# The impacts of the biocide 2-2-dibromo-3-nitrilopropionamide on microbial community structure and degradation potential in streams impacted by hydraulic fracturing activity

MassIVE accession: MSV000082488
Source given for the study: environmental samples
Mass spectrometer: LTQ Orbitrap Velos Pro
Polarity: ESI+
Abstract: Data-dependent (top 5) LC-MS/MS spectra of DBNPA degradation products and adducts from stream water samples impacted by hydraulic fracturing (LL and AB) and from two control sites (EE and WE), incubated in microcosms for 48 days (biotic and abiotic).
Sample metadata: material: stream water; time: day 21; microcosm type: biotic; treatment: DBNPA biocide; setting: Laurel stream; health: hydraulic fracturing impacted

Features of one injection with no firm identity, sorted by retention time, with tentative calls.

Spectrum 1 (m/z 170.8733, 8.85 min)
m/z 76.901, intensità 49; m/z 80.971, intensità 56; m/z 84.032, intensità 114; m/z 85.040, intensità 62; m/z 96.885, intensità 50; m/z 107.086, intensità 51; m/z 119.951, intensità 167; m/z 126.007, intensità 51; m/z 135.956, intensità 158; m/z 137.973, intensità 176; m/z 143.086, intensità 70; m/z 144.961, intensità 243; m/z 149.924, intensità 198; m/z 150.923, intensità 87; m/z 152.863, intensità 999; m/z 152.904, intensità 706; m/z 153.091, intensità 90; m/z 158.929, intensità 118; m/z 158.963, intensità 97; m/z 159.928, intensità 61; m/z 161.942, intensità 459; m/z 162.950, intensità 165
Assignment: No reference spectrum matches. No confident formula. Neutral losses: H2O to 152.863.

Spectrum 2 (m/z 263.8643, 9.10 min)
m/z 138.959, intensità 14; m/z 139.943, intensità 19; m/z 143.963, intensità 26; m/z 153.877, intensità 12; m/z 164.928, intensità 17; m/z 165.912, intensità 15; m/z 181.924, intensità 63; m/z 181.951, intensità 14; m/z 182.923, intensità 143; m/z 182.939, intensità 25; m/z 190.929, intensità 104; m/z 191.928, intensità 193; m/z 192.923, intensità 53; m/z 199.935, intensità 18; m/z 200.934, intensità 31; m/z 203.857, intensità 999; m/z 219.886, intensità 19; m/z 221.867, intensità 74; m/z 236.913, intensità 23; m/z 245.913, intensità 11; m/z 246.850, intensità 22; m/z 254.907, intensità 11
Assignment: Likely inorganic or metal-containing ion.

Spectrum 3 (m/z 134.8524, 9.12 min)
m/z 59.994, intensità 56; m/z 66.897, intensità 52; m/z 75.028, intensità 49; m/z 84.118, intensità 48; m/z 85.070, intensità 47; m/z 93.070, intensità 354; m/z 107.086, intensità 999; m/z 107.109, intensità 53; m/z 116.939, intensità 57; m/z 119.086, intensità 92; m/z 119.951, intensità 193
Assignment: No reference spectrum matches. No confident formula.

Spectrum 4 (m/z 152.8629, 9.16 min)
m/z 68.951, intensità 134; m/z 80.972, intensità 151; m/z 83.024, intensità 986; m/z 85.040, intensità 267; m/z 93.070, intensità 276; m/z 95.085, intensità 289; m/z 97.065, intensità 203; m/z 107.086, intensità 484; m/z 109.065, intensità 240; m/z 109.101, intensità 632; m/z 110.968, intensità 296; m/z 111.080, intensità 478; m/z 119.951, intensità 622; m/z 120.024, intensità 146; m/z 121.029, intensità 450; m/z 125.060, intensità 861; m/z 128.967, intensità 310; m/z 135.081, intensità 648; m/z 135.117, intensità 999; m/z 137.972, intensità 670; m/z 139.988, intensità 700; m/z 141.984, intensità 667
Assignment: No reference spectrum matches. No confident formula.

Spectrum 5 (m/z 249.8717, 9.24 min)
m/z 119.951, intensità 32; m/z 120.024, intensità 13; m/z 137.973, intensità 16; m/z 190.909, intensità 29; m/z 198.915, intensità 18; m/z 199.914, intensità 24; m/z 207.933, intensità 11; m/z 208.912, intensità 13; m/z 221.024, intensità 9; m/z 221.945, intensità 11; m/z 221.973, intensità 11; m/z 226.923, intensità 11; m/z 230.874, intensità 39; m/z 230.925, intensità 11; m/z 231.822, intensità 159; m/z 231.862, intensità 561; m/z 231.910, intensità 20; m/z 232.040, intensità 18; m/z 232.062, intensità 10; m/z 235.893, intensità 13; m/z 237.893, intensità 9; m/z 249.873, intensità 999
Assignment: Likely inorganic or metal-containing ion.

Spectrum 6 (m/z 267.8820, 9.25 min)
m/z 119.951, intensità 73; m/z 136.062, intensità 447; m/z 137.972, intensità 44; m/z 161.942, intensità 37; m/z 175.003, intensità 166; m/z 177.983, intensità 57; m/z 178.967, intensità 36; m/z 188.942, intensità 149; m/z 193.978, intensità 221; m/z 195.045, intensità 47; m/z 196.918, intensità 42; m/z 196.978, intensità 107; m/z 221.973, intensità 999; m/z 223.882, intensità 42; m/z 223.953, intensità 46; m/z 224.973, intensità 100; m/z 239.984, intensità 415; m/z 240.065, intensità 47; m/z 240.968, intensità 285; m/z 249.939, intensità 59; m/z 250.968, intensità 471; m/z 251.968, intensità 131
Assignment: Likely inorganic or metal-containing ion.

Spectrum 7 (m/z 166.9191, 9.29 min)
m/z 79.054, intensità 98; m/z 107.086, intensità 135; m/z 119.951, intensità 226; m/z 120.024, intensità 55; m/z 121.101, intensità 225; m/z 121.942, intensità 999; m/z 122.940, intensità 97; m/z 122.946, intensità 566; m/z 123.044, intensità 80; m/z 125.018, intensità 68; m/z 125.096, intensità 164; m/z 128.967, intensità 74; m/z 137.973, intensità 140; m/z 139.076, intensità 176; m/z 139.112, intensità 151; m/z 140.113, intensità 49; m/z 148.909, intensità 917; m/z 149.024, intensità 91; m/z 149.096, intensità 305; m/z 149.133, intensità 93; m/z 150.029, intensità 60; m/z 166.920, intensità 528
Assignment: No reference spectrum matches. No confident formula. Neutral losses: H2O to 148.909.

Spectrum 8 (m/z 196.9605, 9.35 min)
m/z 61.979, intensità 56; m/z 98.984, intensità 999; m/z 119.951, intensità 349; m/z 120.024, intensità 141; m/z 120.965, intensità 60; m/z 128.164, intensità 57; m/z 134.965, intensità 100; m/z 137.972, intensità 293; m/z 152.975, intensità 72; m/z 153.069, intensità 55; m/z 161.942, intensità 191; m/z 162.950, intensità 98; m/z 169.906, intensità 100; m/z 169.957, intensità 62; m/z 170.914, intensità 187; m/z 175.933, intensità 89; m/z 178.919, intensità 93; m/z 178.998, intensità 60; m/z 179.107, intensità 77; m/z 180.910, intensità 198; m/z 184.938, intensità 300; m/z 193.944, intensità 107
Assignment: Likely inorganic or metal-containing ion.

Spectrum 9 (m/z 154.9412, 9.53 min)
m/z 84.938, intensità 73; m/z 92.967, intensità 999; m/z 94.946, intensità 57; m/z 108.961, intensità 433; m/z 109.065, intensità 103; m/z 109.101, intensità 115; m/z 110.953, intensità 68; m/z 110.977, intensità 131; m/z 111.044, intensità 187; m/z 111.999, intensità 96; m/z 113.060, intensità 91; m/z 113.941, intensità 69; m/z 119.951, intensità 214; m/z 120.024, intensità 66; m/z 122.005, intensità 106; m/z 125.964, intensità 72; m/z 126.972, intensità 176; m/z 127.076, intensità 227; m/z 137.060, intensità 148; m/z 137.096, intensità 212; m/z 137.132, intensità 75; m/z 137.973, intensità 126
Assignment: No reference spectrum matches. No confident formula.

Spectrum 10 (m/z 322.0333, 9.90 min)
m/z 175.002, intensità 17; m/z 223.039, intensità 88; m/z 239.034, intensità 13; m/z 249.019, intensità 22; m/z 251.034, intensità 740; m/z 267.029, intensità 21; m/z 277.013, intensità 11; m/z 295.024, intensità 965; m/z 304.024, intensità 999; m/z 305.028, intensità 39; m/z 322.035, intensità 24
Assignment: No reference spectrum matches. Candidate ion formulas, none certain: C9H12N3O8S+ (95% of fragment height). Top candidate: [M+H]+ of C9H11N3O8S. Under C9H12N3O8S+: fragment formulas: 304.024 C9H10N3O7S+, 295.024 C8H11N2O8S+, 251.034 C7H11N2O6S+, 223.039 C6H11N2O5S+. Neutral losses: H2O to 304.024, HCN to 295.024.

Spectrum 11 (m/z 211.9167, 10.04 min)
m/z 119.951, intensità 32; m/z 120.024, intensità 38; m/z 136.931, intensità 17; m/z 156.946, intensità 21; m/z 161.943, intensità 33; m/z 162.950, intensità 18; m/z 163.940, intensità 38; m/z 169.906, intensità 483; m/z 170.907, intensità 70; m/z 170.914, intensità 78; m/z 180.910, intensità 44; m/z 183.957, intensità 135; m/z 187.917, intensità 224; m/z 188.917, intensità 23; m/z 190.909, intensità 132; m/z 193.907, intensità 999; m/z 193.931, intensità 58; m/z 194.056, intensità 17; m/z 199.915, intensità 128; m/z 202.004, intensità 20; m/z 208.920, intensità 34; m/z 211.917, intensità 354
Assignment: Likely inorganic or metal-containing ion.

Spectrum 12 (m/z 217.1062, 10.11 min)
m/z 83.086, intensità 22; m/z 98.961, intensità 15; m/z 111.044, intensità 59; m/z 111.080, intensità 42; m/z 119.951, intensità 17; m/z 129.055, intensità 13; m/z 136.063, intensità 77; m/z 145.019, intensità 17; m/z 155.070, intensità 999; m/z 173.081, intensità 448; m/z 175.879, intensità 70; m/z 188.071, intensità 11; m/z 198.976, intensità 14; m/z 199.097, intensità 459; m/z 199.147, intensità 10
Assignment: Ion formula probably C10H17O5+. The call may need more than this one scan.
Fragment ions: 199.097 = C10H15O4+ (loss of H2O); 173.081 = C8H13O4+ (loss of C2H4O); 155.070 = C8H11O3+ (loss of C2H6O2); 111.080 = C7H11O+; 111.044 = C6H7O2+
Chance of each structure: bis(2-hydroxyethyl) hexanedioate, O=C(CCCCC(=O)OCCO)OCCO as [M+H-H2O]+ 0.09; Lactone G (AA-DEG), O=C1CCCCC(=O)OCCOCCO1 as [M+H]+ 0.09; 6-[2-(2-hydroxyethoxy)ethoxy]-6-oxohexanoic acid, O=C(O)CCCCC(=O)OCCOCCO as [M+H-H2O]+ 0.06; other 0.76

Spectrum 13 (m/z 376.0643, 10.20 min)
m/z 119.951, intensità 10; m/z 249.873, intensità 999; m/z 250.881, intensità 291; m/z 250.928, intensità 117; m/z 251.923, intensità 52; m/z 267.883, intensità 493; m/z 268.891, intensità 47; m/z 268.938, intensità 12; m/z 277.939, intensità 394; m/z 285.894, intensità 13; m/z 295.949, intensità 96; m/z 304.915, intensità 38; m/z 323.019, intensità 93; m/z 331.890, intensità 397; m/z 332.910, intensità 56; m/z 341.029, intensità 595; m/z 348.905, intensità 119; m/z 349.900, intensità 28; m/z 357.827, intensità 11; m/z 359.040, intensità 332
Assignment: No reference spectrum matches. No confident formula. Neutral losses: NH3 to 359.040, H2O + NH3 to 341.029.

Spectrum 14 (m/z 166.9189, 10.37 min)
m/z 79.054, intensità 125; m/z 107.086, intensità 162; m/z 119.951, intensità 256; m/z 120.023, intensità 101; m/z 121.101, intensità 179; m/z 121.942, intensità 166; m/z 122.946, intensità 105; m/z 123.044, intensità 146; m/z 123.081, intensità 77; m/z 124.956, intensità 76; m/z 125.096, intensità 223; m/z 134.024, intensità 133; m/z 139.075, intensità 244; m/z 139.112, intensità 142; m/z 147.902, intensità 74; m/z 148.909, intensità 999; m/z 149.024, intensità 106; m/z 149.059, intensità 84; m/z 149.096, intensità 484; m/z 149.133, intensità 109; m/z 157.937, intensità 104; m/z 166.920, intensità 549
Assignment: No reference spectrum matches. No confident formula. Neutral losses: H2O to 148.909.

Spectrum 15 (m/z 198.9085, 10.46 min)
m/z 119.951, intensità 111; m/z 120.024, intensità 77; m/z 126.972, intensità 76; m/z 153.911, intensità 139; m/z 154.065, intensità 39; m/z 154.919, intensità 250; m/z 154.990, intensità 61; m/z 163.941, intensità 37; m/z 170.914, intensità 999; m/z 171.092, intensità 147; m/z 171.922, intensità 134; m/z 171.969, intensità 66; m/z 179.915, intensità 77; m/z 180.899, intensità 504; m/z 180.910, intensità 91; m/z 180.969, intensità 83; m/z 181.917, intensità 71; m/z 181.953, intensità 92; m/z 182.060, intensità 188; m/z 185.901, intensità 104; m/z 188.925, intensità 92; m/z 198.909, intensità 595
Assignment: Probably not a sample metabolite as such: iron adduct ion, FeC2H4O5Cl+.

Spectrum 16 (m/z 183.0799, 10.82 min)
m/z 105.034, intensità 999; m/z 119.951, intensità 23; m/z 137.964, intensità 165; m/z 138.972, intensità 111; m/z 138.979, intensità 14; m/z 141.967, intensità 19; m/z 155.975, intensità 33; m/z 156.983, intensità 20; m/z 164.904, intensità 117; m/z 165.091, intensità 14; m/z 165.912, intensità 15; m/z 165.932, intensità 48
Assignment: [M+H]+ of C13H10O; a weak lead is Benzophenone, O=C(c1ccccc1)c1ccccc1 or something close to it. Class: Benzene and substituted derivatives.
Fragment ions: 105.034 = C7H5O+ (loss of C6H6)
Chance of each structure for C13H10O [M+H]+: Benzophenone, O=C(c1ccccc1)c1ccccc1 0.39; 1-phenylhepta-2,4-diyn-1-one, CCC#CC#CC(=O)c1ccccc1 0.06; other 0.55

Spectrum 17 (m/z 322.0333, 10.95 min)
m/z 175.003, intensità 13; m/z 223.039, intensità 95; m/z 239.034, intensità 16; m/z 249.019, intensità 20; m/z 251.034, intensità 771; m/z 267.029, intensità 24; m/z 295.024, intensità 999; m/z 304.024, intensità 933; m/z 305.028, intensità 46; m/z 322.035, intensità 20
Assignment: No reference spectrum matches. Candidate ion formulas, none certain: C9H12N3O8S+ (94% of fragment height). Top candidate: [M+H]+ of C9H11N3O8S. Under C9H12N3O8S+: assigned ions: 304.024 C9H10N3O7S+, 295.024 C8H11N2O8S+, 251.034 C7H11N2O6S+, 223.039 C6H11N2O5S+. Neutral losses: H2O to 304.024, HCN to 295.024.

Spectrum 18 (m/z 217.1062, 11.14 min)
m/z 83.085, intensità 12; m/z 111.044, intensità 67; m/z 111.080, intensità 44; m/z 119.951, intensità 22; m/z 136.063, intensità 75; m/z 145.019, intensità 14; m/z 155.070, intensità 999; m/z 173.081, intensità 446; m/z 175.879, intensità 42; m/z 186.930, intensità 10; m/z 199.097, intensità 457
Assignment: Ion formula probably C10H17O5+. The call may need more than this one scan.
Fragment ions: 199.097 = C10H15O4+ (loss of H2O); 173.081 = C8H13O4+ (loss of C2H4O); 155.070 = C8H11O3+ (loss of C2H6O2); 111.080 = C7H11O+; 111.044 = C6H7O2+
Chance of each structure: bis(2-hydroxyethyl) hexanedioate, O=C(CCCCC(=O)OCCO)OCCO as [M+H-H2O]+ 0.09; Lactone G (AA-DEG), O=C1CCCCC(=O)OCCOCCO1 as [M+H]+ 0.09; 6-[2-(2-hydroxyethoxy)ethoxy]-6-oxohexanoic acid, O=C(O)CCCCC(=O)OCCOCCO as [M+H-H2O]+ 0.06; other 0.76

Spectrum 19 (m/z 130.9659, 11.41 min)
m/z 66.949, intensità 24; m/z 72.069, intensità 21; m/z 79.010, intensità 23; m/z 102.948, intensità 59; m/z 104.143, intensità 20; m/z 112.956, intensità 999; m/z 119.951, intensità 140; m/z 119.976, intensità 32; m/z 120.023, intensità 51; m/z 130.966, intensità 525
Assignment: Likely metal adduct ion.

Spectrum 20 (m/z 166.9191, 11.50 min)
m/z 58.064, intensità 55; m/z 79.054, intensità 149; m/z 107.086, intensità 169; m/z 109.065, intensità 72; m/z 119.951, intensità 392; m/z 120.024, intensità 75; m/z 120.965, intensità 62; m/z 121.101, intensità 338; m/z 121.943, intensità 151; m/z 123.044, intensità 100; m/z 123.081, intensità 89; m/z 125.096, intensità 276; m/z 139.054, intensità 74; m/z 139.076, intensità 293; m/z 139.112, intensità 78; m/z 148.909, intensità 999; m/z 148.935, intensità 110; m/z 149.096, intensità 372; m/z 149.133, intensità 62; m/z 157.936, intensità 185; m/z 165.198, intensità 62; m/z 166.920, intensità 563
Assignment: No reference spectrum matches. No confident formula. Neutral losses: H2O to 148.909.

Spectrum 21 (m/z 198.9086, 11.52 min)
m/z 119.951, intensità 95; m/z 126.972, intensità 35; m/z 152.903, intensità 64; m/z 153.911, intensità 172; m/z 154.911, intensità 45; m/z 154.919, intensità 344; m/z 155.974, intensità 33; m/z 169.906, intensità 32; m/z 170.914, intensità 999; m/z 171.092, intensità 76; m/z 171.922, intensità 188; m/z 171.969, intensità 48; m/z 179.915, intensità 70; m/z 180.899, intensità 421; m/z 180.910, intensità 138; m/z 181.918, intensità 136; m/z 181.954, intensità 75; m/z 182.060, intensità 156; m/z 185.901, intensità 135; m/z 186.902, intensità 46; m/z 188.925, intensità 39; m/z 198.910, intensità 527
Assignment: Probably not a sample metabolite as such: iron adduct ion, FeC2H4O5Cl+.

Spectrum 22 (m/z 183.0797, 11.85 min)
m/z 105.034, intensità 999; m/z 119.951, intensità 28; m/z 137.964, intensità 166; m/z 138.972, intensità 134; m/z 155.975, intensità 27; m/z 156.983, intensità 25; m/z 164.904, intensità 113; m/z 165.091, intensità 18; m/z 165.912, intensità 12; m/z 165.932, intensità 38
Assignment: [M+H]+ of C13H10O; a weak lead is Benzophenone, O=C(c1ccccc1)c1ccccc1 or something close to it.
Fragment ions: 105.034 = C7H5O+ (loss of C6H6)
Chance of each structure for C13H10O [M+H]+: Benzophenone, O=C(c1ccccc1)c1ccccc1 0.39; 1-phenylhepta-2,4-diyn-1-one, CCC#CC#CC(=O)c1ccccc1 0.06; other 0.55
